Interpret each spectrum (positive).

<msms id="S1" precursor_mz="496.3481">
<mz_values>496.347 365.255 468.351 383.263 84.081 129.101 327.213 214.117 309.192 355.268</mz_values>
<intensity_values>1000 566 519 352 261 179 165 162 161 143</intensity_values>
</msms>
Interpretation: Low-mass fragments fit 84.081 C5H10N+. RT 6.3 min.

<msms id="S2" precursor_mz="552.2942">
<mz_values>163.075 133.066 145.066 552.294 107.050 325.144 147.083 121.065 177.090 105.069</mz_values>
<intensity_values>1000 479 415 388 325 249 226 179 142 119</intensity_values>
<ion>"C10H11O2+" "C9H9O+" "C10H9O+" "precursor" "C7H7O+" "C20H21O4+" "" "C8H9O+" "" "C8H9+"</ion>
</msms>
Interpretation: Best ion formula, uncertain: C32H42NO7+. Confidence 0.80. RT 6.4 min.

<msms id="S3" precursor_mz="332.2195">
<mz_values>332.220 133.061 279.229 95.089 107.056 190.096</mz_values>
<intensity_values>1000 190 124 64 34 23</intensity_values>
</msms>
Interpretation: Ion formula C18H31NNaO3+; adduct and structure open. Another ion of the same compound would help confirm this. RT 6.3 min.

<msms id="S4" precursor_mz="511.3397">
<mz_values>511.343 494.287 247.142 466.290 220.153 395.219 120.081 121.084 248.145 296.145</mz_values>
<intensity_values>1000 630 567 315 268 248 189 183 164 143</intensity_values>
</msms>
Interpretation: Low-mass fragments fit 120.081 C8H10N+. RT 6.3 min.

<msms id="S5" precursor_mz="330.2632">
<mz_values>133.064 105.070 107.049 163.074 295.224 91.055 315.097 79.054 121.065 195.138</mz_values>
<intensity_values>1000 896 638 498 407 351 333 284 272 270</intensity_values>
<ion>"C9H9O+" "C8H9+" "C7H7O+" "" "" "C7H7+" "" "C6H7+" "C8H9O+" ""</ion>
</msms>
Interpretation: Best ion formula, uncertain: C18H36NO4+. Confidence 0.77. RT 6.4 min.

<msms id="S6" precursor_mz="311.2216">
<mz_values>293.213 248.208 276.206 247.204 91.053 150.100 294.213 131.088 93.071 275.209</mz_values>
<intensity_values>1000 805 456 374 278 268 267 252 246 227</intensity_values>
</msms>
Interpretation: Best ion formula, uncertain: C18H31O4+. A better scan would help confirm this. Some main peaks are unassigned, so the spectrum may be mixed. RT 6.3 min.

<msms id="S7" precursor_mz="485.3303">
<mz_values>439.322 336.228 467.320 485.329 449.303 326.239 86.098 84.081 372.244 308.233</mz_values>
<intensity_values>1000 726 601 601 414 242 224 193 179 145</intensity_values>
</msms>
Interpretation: Losses from the precursor: H2O to 467.320. Low-mass fragments fit 84.081 C5H10N+. RT 6.4 min.

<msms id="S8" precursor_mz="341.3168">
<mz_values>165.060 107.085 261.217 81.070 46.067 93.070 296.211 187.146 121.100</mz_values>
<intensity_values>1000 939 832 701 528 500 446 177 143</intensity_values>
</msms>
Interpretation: Low-mass fragments fit 107.085 C8H11+, 93.070 C7H9+, 81.070 C6H9+. RT 6.4 min.

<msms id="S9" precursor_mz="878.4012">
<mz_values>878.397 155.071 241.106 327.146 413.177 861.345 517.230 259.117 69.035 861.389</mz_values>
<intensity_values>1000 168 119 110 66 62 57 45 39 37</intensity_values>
<ion>"precursor" "C8H11O3+" "" "" "C27H25O4+" "" "C24H37O12+" "C12H19O6+" "" ""</ion>
</msms>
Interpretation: Best ion formula, uncertain: C40H64NO20+. Confidence 0.80. RT 6.3 min.

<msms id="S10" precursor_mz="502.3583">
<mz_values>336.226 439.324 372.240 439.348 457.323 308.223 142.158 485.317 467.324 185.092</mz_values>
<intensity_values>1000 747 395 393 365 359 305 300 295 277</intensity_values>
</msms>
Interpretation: Losses from the precursor: H2O + NH3 to 467.324. RT 6.4 min.

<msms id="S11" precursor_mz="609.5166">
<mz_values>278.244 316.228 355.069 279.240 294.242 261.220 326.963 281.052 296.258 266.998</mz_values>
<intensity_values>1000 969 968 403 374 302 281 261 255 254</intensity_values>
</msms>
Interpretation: No annotation. RT 6.4 min.

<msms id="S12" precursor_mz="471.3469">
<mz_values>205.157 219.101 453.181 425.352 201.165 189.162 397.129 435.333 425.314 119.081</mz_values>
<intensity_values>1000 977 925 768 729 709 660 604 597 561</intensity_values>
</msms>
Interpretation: Ion formula C30H47O4+; adduct and structure open. RT 6.3 min.

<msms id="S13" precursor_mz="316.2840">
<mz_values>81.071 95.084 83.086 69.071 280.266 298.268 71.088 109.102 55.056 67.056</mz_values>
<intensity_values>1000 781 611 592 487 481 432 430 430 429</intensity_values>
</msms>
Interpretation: Ion formula C18H38NO3+; adduct and structure open. RT 6.4 min.

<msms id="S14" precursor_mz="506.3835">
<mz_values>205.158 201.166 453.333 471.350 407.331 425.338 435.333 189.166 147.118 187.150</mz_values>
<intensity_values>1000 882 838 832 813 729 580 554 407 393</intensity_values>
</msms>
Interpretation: Ion formula C30H52NO5+; adduct and structure open. A better scan would help confirm this. RT 6.3 min.

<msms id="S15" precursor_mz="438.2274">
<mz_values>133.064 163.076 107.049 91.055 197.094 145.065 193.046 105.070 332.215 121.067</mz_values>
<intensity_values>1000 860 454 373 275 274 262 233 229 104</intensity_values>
<ion>"C9H9O+" "C10H11O2+" "C7H7O+" "C7H7+" "" "C10H9O+" "" "C8H9+" "C24H28O+•" ""</ion>
</msms>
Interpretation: Best ion formula, uncertain: C26H32NO5+. Confidence 0.85. RT 6.3 min.

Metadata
Source given for the study: unidentified soil organisms
Acquired on: TripleTOF 5600
Material: soil
Method: positive mode, TripleTOF 5600
Project: Nitrogen deposition soil samples
